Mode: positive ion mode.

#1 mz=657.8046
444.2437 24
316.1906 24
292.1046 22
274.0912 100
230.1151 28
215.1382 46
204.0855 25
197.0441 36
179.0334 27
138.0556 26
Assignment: Low-mass fragments fit 138.0556 C7H8NO2+. Retention 1.6 min.

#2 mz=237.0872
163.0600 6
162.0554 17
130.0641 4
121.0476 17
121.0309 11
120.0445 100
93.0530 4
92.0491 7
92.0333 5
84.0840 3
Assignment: [M+H]+ of C11H12N2O4; best candidate, uncertain: 2-[(4-acetamidobenzoyl)amino]acetic acid, CC(=O)Nc1ccc(C(=O)NCC(=O)O)cc1. Class: Benzene and substituted derivatives. A better scan would help confirm this. Retention 1.6 min.
Structure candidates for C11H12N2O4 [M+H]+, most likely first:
- 2-[(4-acetamidobenzoyl)amino]acetic acid, CC(=O)Nc1ccc(C(=O)NCC(=O)O)cc1, p=0.68
- none of these, p=0.32
Peaks:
- 92.0333 C2H6NO3+
- 92.0491 C6H6N+
- 120.0445 C7H6NO+
- 162.0554 C9H8NO2+ (C2H5NO2 lost)

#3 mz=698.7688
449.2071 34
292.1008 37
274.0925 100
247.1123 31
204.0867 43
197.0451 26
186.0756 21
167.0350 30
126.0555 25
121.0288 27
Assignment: Low-mass fragments fit 126.0555 C6H8NO2+. Retention 1.7 min.

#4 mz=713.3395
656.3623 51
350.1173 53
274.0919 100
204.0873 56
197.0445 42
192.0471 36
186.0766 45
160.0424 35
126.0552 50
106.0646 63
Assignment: Low-mass fragments fit 106.0646 C7H8N+. Candidate ion formulas, none certain: C42H53N2O4S2+ 0.09. Retention 1.8 min.

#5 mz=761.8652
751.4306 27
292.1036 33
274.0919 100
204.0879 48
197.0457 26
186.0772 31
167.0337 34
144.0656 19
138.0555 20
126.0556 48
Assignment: Low-mass fragments fit 144.0656 C6H10NO3+, 126.0556 C6H8NO2+. Retention 1.8 min.

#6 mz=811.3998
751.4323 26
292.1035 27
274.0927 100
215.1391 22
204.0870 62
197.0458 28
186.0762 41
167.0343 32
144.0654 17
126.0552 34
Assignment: Low-mass fragments fit 144.0654 C6H10NO3+. Retention 1.9 min.

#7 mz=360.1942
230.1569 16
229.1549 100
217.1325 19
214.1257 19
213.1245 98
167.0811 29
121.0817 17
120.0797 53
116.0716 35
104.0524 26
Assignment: Likely formula C19H25N3O4 ([M+H]+, ion C19H26N3O4+). Retention 1.9 min.
Structure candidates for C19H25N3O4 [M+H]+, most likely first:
- Phe-Pro-Pro, NC(Cc1ccccc1)C(=O)N1CCCC1C(=O)N1CCCC1C(=O)O, p=0.18
- Pro-Phe-Pro, O=C(NC(Cc1ccccc1)C(=O)N1CCCC1C(=O)O)C1CCCN1, p=0.03
- none of these, p=0.79
Peaks:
- 116.0716 C5H10NO2+
- 167.0811 C8H11N2O2+
- 213.1245 C10H17N2O3+
- 217.1325 C13H17N2O+
- 229.1549 C11H21N2O3+

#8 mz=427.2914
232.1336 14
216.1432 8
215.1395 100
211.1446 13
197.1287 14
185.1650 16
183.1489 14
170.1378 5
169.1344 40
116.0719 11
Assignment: Likely formula C21H38N4O5 ([M+H]+, ion C21H39N4O5+). Class: Polypeptides. Retention 2.0 min.
Structure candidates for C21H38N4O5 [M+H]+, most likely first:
- CC(C)CC(NC(=O)C(N)C(C)C)C(=O)N1CCCC1C(=O)NC(C(=O)O)C(C)C, p=0.23
- CCC(C)C(NC(=O)C(N)C(C)C)C(=O)N1CCCC1C(=O)NC(C(=O)O)C(C)C (in silico), p=0.09
- none of these, p=0.68
Peaks:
- 116.0719 C5H10NO2+
- 169.1344 C9H17N2O+
- 183.1489 C10H19N2O+
- 185.1650 C10H21N2O+
- 197.1287 C10H17N2O2+
- 211.1446 C11H19N2O2+
- 215.1395 C10H19N2O3+
- 232.1336 C14H18NO2+

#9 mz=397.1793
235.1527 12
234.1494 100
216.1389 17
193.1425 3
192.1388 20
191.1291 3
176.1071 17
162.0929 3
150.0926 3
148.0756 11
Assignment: Best ion formula, uncertain: C19H29N2O5S+. Retention 2.0 min.
Peaks:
- 148.0756 C9H10NO+
- 176.1071 C11H14NO+
- 192.1388 C12H18NO+
- 216.1389 C14H18NO+
- 234.1494 C14H20NO2+

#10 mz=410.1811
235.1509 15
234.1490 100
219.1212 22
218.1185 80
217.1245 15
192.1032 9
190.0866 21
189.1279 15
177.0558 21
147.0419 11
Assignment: Best ion formula, uncertain: C20H28NO8+. A better scan would help confirm this. Retention 2.2 min.
Peaks:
- 177.0558 C10H9O3+
- 189.1279 C13H17O+
- 190.0866 C11H12NO2+
- 192.1032 C11H14NO2+
- 218.1185 C13H16NO2+
- 234.1490 C14H20NO2+

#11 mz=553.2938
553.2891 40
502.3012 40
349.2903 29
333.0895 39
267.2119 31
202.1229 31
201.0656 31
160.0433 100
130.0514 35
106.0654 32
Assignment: Low-mass fragments fit 106.0654 C7H8N+. Retention 2.5 min.

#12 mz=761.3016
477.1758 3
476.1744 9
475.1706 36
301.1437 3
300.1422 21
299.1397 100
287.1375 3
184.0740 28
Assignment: [M+H]+ of C39H44N4O12; a weak lead is Bilirubin glucuronide, C=CC1=C(C)C(=Cc2[nH]c(Cc3[nH]c(C=C4NC(=O)C(C)=C4C=C)c(C)c3CCC(=O)O)c(CCC(=O)OC3OC(C(=O)O)C(O)C(O)C3O)c2C)NC1=O or something close to it. Retention 2.8 min.
Structure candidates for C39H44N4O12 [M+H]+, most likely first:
- Bilirubin glucuronide, C=CC1=C(C)C(=Cc2[nH]c(Cc3[nH]c(C=C4NC(=O)C(C)=C4C=C)c(C)c3CCC(=O)O)c(CCC(=O)OC3OC(C(=O)O)C(O)C(O)C3O)c2C)NC1=O, p=0.23
- mono(glucosyluronic acid)bilirubin, C=CC1=C(C)C(=Cc2[nH]c(Cc3[nH]c(C=C4NC(=O)C(C)=C4C=C)c(C)c3CCC(=O)OC3OC(C(=O)O)C(O)C(O)C3O)c(CCC(=O)O)c2C)NC1=O, p=0.21
- C=CC1=C(C)C(=Cc2[nH]c(Cc3[nH]c(C=C4NC(=O)C(C)=C4C=C)c(C)c3CCC(=O)O)c(CCC(=O)OC3C(O)C(O)OC(C(=O)O)C3O)c2C)NC1=O, p=0.03
- C=CC1=C(C)C(=Cc2[nH]c(Cc3[nH]c(C=C4NC(=O)C(C)=C4C=C)c(C)c3CCC(=O)O)c(CCC(=O)OC3C(O)OC(C(=O)O)C(O)C3O)c2C)NC1=O, p=0.03
- none of these, p=0.50
Peaks:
- 299.1397 C17H19N2O3+

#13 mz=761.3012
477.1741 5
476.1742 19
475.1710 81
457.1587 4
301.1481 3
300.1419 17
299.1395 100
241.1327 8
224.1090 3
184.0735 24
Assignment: [M+H]+ of C39H44N4O12; a weak lead is Bilirubin glucuronide, C=CC1=C(C)C(=Cc2[nH]c(Cc3[nH]c(C=C4NC(=O)C(C)=C4C=C)c(C)c3CCC(=O)O)c(CCC(=O)OC3OC(C(=O)O)C(O)C(O)C3O)c2C)NC1=O or something close to it. Class: Tetrapyrroles and derivatives. Retention 2.9 min.
Structure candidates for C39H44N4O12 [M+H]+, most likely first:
- Bilirubin glucuronide, C=CC1=C(C)C(=Cc2[nH]c(Cc3[nH]c(C=C4NC(=O)C(C)=C4C=C)c(C)c3CCC(=O)O)c(CCC(=O)OC3OC(C(=O)O)C(O)C(O)C3O)c2C)NC1=O, p=0.23
- mono(glucosyluronic acid)bilirubin, C=CC1=C(C)C(=Cc2[nH]c(Cc3[nH]c(C=C4NC(=O)C(C)=C4C=C)c(C)c3CCC(=O)OC3OC(C(=O)O)C(O)C(O)C3O)c(CCC(=O)O)c2C)NC1=O, p=0.21
- C=CC1=C(C)C(=Cc2[nH]c(Cc3[nH]c(C=C4NC(=O)C(C)=C4C=C)c(C)c3CCC(=O)O)c(CCC(=O)OC3C(O)C(O)OC(C(=O)O)C3O)c2C)NC1=O, p=0.03
- C=CC1=C(C)C(=Cc2[nH]c(Cc3[nH]c(C=C4NC(=O)C(C)=C4C=C)c(C)c3CCC(=O)O)c(CCC(=O)OC3C(O)OC(C(=O)O)C(O)C3O)c2C)NC1=O, p=0.03
- none of these, p=0.50
Peaks:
- 241.1327 C15H17N2O+
- 299.1395 C17H19N2O3+

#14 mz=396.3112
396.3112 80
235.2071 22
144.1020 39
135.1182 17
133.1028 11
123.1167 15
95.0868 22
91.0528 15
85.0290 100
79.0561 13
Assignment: Tentatively the lipid CAR 16:2 (C23H42NO4, [M]+). Retention 3.3 min.
Peaks:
- 85.0290 C4H5O2+
- 95.0868 C7H11+
- 123.1167 C9H15+
- 135.1182 C10H15+
- 144.1020 C7H14NO2+
- 235.2071 C16H27O+
- 396.3112 C23H42NO4+ (precursor)

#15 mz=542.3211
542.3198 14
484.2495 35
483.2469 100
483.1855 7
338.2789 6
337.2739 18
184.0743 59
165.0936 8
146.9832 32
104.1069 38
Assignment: Probably LPC 18:2, C26H50NO7P, as [M+Na]+. Retention 3.5 min.
Peaks:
- 104.1069 C5H14NO+
- 483.2469 C23H41NaO7P+ (C3H9N lost)
- 542.3198 C26H50NNaO7P+ (precursor)

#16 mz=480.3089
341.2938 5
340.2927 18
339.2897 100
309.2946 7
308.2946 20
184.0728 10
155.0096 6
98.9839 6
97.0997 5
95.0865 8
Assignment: Composition C23H47NO7P+; not identified further. Class: Glycerophospholipids. A better scan would help confirm this. Retention 3.7 min.
Peaks:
- 95.0865 C7H11+
- 98.9839 H4O4P+
- 155.0096 C3H8O5P+
- 184.0728 C5H15NO4P+
- 308.2946 C20H38NO+
- 339.2897 C21H39O3+

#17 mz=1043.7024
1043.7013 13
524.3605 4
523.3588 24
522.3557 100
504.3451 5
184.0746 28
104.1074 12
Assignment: Composition C52H105N2O14P2+; not identified further. Some main peaks are unassigned, so the spectrum may be mixed. Retention 3.8 min.

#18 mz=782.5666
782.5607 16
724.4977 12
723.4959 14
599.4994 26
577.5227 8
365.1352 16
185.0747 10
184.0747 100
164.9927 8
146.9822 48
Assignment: Probably PC 36:4, C44H80NO8P, as [M+H]+. Retention 4.0 min.
Peaks:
- 723.4959 C41H72O8P+ (C3H9N lost)

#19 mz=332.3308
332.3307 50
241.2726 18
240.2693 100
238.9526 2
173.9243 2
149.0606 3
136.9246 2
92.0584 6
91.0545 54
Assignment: Composition C23H42N+; not identified further. Class: Benzene and substituted derivatives. A better scan would help confirm this. Retention 4.2 min.
Peaks:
- 91.0545 C7H7+
- 240.2693 C16H34N+ (C7H8 lost)
- 332.3307 C23H42N+ (precursor)

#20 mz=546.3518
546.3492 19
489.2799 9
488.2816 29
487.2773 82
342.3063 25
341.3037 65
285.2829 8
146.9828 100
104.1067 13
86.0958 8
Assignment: Tentatively the lipid LPC 18:0 (C26H54NO7P, [M+Na]+). Retention 4.3 min.
Peaks:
- 86.0958 C5H12N+
- 104.1067 C5H14NO+
- 146.9828 C2H5NaO4P+
- 341.3037 C21H41O3+
- 487.2773 C23H45NaO7P+ (C3H9N lost)
- 546.3492 C26H54NNaO7P+ (precursor)

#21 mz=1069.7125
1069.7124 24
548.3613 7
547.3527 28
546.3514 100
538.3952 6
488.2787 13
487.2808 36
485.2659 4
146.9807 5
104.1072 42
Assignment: Composition C52H108N2NaO14P2+; not identified further. Some main peaks are unassigned, so the spectrum may be mixed. Retention 4.3 min.

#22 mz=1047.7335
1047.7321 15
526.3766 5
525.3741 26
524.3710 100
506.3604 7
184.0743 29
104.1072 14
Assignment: Composition C52H109N2O14P2+; not identified further. Some main peaks are unassigned, so the spectrum may be mixed. Retention 4.4 min.

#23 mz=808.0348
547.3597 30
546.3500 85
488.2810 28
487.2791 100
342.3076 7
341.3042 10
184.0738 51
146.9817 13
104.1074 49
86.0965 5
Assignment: Low-mass fragments fit 104.1074 C5H14NO+, 86.0965 C5H12N+. Commonly read as 104.1074 (choline), though other structures fit. Retention 4.4 min.

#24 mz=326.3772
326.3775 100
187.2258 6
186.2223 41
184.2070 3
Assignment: [M]+ of C22H48N; a weak lead is Didecyl-dimethylammonium, CCCCCCCCCC[N+](C)(C)CCCCCCCCCC or something close to it. Class: Organonitrogen compounds. A better scan would help confirm this. Retention 4.5 min.
Structure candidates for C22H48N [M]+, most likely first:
- Didecyl-dimethylammonium, CCCCCCCCCC[N+](C)(C)CCCCCCCCCC, p=0.54
- none of these, p=0.46
Peaks:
- 184.2070 C12H26N+
- 186.2223 C12H28N+
- 326.3775 C22H48N+ (precursor)

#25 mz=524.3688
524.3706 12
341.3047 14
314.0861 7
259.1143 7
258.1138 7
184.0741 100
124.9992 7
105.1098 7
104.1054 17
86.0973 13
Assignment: Composition C26H55NO7P+; not identified further. Class: Glycerophospholipids. A better scan would help confirm this. Retention 5.1 min.
Peaks:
- 86.0973 C5H12N+
- 124.9992 C2H6O4P+
- 184.0741 C5H15NO4P+
- 341.3047 C21H41O3+
- 524.3706 C26H55NO7P+ (precursor)

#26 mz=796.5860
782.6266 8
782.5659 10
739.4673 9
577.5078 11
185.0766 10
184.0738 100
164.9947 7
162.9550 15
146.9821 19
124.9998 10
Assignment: Best ion formula, uncertain: C45H83NO8P+. Retention 6.0 min.
Peaks:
- 124.9998 C2H6O4P+
- 164.9947 C4H6O5P+
- 184.0738 C5H15NO4P+
- 782.5659 C44H81NO8P+ (CH2 lost)

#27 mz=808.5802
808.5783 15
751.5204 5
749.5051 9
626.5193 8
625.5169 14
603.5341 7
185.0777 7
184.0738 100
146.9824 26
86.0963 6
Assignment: Composition C44H84NNaO8P+; not identified further. Class: Glycerophospholipids. A better scan would help confirm this. Retention 6.1 min.
Peaks:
- 86.0963 C5H12N+
- 146.9824 C2H5NaO4P+
- 808.5783 C44H84NNaO8P+ (precursor)

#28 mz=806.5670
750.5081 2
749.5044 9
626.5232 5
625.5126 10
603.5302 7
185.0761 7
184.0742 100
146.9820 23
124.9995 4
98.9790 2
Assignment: Likely formula C46H80NO8P ([M+H]+, ion C46H81NO8P+). Class: Glycerophospholipids. Retention 6.3 min.
Peaks:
- 184.0742 C5H15NO4P+

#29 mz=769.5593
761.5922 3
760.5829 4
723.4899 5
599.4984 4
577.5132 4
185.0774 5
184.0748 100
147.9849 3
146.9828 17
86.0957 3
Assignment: Best ion formula, uncertain: C43H79NO8P+. Retention 6.4 min.

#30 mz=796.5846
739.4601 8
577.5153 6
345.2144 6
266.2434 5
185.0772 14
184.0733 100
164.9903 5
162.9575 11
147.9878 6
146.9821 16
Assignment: Best ion formula, uncertain: C45H83NO8P+. Retention 6.4 min.
Peaks:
- 184.0733 C5H15NO4P+

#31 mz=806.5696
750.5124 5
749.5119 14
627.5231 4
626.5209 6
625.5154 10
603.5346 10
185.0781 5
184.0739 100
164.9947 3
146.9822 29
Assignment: Likely formula C46H80NO8P ([M+H]+, ion C46H81NO8P+). Class: Glycerophospholipids. Retention 6.5 min.
Peaks:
- 184.0739 C5H15NO4P+
- 603.5346 C39H71O4+
- 749.5119 C43H74O8P+ (C3H7N lost)

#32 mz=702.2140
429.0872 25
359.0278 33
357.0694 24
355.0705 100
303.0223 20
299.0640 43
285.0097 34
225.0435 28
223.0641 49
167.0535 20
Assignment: Reads as siloxane background ion. Retention 7.0 min.

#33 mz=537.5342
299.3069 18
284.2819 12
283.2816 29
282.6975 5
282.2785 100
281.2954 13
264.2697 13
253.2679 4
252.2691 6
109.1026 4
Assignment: [M+H]+ of C34H68N2O2; a weak lead is N-[2-(hexadecanoylamino)ethyl]hexadecanamide, CCCCCCCCCCCCCCCC(=O)NCCNC(=O)CCCCCCCCCCCCCCC or something close to it. Class: Fatty Acyls. Retention 7.4 min.
Structure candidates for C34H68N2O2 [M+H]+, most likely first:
- N-[2-(hexadecanoylamino)ethyl]hexadecanamide, CCCCCCCCCCCCCCCC(=O)NCCNC(=O)CCCCCCCCCCCCCCC, p=0.66
- none of these, p=0.34
Peaks:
- 252.2691 C17H34N+
- 264.2697 C18H34N+
- 281.2954 C18H37N2+
- 282.2785 C18H36NO+
- 299.3069 C18H39N2O+

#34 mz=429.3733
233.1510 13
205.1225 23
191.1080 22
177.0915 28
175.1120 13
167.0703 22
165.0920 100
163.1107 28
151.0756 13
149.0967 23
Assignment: Composition C29H49O2+; not identified further. A better scan would help confirm this. Retention 7.7 min.
Peaks:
- 149.0967 C10H13O+
- 151.0756 C9H11O2+
- 165.0920 C10H13O2+
- 175.1120 C12H15O+
- 177.0915 C11H13O2+
- 191.1080 C12H15O2+
- 205.1225 C13H17O2+

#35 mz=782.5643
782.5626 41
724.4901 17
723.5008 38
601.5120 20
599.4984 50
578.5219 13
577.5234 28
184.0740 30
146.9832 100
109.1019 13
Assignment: Composition C42H82NNaO8P+; not identified further. Class: Glycerophospholipids. Retention 7.8 min.
Peaks:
- 109.1019 C8H13+
- 724.4901 C38H72NNaO8P+ (C4H10 lost)
- 782.5626 C42H82NNaO8P+ (precursor)

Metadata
Species: Mus musculus
MS platform: impact
Genotype: ApoE knockout
Material: feces
Title: ApoE-Knockout Mice Hypoxia Antibiotics
